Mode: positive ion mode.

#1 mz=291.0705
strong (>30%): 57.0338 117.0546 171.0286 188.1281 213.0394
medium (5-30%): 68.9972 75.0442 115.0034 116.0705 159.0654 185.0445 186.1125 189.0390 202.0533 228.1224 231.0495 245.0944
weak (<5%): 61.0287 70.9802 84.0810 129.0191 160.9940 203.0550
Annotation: Best ion formula, uncertain: C11H15O9+. Confidence 0.80. tR 429 s.
Assigned peaks: 231.0495 C9H11O7+ loss of C2H4O2 | 213.0394 C9H9O6+ loss of C2H6O3 | 189.0390 C7H9O6+ | 185.0445 C8H9O5+ | 171.0286 C7H7O5+ | 159.0654 C7H11O4+ | 117.0546 C5H9O3+ | 115.0034 C4H3O4+ | 75.0442 C3H7O2+ | 68.9972 C3HO2+ | 57.0338 C3H5O+

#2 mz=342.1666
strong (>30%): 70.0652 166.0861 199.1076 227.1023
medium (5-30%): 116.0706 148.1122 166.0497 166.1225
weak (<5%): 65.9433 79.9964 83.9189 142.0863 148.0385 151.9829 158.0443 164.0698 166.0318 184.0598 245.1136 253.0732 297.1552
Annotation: Tentatively Pro-Glu-Pro, O=C(O)CCC(NC(=O)C1CCCN1)C(=O)N1CCCC1C(=O)O or a related isomer (C15H23N3O6, [M+H]+). Class: Polypeptides. Confidence 0.69. tR 431 s.
Assigned peaks: 227.1023 C10H15N2O4+ | 199.1076 C9H15N2O3+ | 166.1225 C10H16NO+ | 166.0861 C9H12NO2+ | 166.0497 C8H8NO3+ | 148.1122 C10H14N+ | 116.0706 C5H10NO2+ | 70.0652 C4H8N+
Structure candidates for C15H23N3O6 [M+H]+, most likely first: Pro-Glu-Pro, O=C(O)CCC(NC(=O)C1CCCN1)C(=O)N1CCCC1C(=O)O (0.69) | none of these (0.31)

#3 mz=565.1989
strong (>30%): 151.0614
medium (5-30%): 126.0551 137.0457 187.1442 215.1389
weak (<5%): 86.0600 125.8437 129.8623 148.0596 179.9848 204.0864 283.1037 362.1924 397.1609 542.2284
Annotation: By mass alone: 151.0614 C6H7N4O+, 137.0457 C5H5N4O+, 126.0551 C6H8NO2+. Tentative formulas, best first: C21H33N4O14+ (score 0.11, explains 87%). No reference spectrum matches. tR 432 s.

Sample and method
Organism: Homo sapiens
Run details: treatment: smokers; method: LC-MS/MS positive, data-dependent MS2 setting IE1; material: urine
Dataset: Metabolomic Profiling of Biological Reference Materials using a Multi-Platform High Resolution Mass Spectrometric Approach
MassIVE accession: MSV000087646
